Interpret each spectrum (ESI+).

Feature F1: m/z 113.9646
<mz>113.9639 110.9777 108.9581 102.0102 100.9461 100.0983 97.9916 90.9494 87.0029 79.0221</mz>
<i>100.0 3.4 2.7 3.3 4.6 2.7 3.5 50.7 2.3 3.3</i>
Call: Probably not a sample metabolite as such: iron adduct ion, FeC2H4NO+. Estimated probability 0.96. Observed at 14.1 min.

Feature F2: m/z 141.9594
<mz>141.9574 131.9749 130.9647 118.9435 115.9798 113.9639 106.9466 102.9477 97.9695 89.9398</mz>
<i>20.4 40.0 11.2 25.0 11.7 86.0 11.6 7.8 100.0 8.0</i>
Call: Likely inorganic or metal-containing ion. Estimated probability 0.80. Observed at 14.1 min.

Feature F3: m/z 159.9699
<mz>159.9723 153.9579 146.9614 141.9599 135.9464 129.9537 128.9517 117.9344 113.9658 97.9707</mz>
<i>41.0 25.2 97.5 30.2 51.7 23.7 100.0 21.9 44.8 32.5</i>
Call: Likely inorganic or metal-containing ion. A better scan would help confirm this. Estimated probability 0.78. Observed at 14.1 min.

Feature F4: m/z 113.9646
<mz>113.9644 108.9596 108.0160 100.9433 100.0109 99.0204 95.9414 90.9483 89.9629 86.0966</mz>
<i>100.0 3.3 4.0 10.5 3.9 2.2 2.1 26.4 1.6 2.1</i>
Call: Probably not a sample metabolite as such: iron adduct ion, FeC2H4NO+. Estimated probability 0.96. Observed at 14.1 min.

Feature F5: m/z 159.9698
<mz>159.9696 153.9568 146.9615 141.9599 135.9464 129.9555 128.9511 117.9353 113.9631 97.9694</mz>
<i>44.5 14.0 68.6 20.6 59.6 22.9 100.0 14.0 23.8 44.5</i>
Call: Likely inorganic or metal-containing ion. Estimated probability 0.80. Observed at 14.2 min.

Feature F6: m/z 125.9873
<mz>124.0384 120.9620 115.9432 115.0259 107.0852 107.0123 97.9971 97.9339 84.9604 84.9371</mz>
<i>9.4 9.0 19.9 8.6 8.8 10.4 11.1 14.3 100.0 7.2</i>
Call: Likely inorganic or metal-containing ion. Estimated probability 0.65. Observed at 14.2 min.

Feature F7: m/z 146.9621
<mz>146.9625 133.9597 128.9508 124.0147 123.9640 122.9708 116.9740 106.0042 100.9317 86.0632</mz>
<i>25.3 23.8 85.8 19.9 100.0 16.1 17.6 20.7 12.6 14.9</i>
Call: Likely inorganic or metal-containing ion. Estimated probability 0.65. Observed at 14.2 min.

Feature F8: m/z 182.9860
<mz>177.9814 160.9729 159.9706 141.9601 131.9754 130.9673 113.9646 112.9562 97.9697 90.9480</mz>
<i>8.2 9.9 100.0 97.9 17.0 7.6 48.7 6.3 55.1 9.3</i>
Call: Likely inorganic or metal-containing ion. Estimated probability 0.80. Observed at 14.2 min.

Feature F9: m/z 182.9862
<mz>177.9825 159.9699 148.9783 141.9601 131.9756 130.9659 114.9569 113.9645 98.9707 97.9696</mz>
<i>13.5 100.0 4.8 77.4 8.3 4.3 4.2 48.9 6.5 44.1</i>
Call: Likely inorganic or metal-containing ion. Estimated probability 0.80. Observed at 14.2 min.

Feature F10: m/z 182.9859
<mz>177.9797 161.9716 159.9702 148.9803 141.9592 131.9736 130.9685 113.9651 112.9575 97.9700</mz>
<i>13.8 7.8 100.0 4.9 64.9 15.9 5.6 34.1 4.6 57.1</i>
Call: Likely inorganic or metal-containing ion. Estimated probability 0.80. Observed at 14.2 min.

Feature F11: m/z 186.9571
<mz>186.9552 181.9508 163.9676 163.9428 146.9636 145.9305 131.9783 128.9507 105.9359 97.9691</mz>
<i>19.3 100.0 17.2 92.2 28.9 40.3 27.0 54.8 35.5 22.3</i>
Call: Likely inorganic or metal-containing ion. Estimated probability 0.80. Observed at 14.3 min.

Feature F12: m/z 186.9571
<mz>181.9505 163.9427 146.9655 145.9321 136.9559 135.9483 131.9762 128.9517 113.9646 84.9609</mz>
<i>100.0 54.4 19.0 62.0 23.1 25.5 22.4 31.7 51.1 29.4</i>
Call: Likely inorganic or metal-containing ion. Estimated probability 0.80. Observed at 14.3 min.

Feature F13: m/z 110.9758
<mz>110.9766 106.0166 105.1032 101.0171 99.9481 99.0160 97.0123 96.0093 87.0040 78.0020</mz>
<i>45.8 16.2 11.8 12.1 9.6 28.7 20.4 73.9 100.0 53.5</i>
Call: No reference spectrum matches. No confident formula. Observed at 14.3 min.

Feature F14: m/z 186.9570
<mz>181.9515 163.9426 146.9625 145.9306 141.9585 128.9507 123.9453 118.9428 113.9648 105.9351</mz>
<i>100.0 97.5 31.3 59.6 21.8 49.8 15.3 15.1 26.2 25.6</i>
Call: Likely inorganic or metal-containing ion. Estimated probability 0.80. Observed at 14.3 min.

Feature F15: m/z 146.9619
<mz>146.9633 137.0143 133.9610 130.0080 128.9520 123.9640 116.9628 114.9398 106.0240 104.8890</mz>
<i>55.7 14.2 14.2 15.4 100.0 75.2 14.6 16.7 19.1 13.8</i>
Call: Likely inorganic or metal-containing ion. A better scan would help confirm this. Estimated probability 0.76. Observed at 14.4 min.

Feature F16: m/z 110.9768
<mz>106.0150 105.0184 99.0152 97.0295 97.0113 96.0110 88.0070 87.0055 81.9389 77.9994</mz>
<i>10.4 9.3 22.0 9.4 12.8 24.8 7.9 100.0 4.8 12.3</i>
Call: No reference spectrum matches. No confident formula. Observed at 14.4 min.

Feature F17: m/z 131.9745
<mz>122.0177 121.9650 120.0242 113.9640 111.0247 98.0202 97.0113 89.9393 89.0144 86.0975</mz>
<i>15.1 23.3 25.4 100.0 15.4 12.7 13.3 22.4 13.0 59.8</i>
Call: Probably not a sample metabolite as such: iron adduct ion, FeC2H6NO2+. A better scan would help confirm this. Estimated probability 0.93. Observed at 14.4 min.

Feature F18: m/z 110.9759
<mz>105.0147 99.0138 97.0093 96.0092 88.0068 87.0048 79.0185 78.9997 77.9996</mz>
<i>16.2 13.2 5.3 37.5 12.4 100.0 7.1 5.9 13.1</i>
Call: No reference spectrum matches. No confident formula. Observed at 14.4 min.

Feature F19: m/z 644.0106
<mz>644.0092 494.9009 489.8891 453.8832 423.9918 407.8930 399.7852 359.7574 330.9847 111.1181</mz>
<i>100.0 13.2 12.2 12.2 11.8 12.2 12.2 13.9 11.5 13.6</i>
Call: Likely inorganic or metal-containing ion. Estimated probability 0.65. Observed at 14.5 min.

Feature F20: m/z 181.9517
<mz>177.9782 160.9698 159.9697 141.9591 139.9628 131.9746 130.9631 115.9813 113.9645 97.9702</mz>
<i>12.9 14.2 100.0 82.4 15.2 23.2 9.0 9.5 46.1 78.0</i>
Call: Likely inorganic or metal-containing ion. Estimated probability 0.80. Observed at 14.5 min.

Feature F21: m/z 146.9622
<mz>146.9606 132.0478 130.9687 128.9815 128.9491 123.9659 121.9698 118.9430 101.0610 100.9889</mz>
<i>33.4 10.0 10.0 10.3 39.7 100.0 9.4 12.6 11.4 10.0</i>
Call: Likely inorganic or metal-containing ion. Estimated probability 0.80. Observed at 14.5 min.

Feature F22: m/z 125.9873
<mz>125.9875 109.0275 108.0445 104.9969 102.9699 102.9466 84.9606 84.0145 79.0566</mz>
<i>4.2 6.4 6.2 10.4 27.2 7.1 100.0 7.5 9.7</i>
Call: Probably not a sample metabolite as such: calcium adduct ion, CaC3H4NO2+. Estimated probability 0.65. Observed at 14.6 min.

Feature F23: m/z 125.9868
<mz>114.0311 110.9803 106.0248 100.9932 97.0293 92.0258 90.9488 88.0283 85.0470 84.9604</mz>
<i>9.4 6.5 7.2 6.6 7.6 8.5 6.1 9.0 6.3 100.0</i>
<ann>"" "" "" "" "" "" "" "" "" "CH3Cl2+"</ann>
Call: Best ion formula, uncertain: C3H6Cl2N+. A better scan would help confirm this. Estimated probability 0.75. Observed at 14.6 min.

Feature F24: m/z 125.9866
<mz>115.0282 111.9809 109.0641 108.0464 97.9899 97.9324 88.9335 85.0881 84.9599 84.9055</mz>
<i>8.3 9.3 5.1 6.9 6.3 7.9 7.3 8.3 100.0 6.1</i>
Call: Best ion formula, uncertain: C3H6Cl2N+. A better scan would help confirm this. Observed at 14.6 min.

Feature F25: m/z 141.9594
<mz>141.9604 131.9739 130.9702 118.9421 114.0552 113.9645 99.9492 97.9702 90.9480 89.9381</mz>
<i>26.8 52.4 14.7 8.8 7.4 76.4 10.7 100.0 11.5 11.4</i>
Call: Likely inorganic or metal-containing ion. Estimated probability 0.80. Observed at 14.6 min.

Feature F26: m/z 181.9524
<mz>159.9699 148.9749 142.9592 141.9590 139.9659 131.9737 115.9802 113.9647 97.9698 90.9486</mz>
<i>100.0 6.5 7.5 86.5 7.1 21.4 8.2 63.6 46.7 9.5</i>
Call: Likely inorganic or metal-containing ion. Estimated probability 0.80. Observed at 14.6 min.

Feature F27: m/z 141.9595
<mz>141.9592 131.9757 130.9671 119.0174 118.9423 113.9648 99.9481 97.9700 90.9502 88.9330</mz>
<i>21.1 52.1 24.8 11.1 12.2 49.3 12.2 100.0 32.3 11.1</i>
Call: Likely inorganic or metal-containing ion. Estimated probability 0.80. Observed at 14.7 min.

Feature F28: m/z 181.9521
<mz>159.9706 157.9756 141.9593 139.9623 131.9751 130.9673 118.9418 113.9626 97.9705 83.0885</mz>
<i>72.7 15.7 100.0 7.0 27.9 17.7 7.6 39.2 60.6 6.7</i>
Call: Likely inorganic or metal-containing ion. Estimated probability 0.80. Observed at 14.7 min.

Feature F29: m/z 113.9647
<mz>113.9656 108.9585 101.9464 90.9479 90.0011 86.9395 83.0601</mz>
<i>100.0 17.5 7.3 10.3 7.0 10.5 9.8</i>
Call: Likely inorganic or metal-containing ion. Estimated probability 0.65. Observed at 14.7 min.

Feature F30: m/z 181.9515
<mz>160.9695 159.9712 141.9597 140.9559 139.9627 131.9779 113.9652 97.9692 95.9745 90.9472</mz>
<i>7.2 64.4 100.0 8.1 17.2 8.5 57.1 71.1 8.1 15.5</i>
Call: Likely inorganic or metal-containing ion. Estimated probability 0.80. Observed at 14.7 min.

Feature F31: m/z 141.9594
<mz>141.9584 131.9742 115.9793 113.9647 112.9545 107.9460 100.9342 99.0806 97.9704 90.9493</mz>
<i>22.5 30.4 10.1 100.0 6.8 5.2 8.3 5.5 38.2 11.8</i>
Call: Likely inorganic or metal-containing ion. Estimated probability 0.80. Observed at 14.7 min.

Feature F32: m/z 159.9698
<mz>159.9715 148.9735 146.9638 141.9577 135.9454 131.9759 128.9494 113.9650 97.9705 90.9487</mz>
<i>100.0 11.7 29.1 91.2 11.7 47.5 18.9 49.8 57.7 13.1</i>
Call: Likely inorganic or metal-containing ion. Estimated probability 0.80. Observed at 14.7 min.

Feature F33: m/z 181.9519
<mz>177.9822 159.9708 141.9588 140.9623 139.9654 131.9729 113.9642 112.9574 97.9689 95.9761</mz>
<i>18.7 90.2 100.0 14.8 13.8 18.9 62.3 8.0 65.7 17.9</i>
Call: Likely inorganic or metal-containing ion. Estimated probability 0.80. Observed at 14.7 min.

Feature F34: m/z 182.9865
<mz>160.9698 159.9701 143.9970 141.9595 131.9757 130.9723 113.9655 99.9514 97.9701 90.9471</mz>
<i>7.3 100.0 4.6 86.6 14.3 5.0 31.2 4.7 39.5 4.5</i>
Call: Likely inorganic or metal-containing ion. Estimated probability 0.80. Observed at 14.8 min.

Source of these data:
Source: Mus musculus
Mass spectrometer: maXis 4G
Study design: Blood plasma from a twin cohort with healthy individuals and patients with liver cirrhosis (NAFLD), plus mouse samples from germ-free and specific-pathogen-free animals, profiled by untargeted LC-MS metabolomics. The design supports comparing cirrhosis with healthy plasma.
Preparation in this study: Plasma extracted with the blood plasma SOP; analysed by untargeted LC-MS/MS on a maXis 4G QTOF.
Sample: group: germ-free mouse
Dataset: Nobel twin study blood plasma
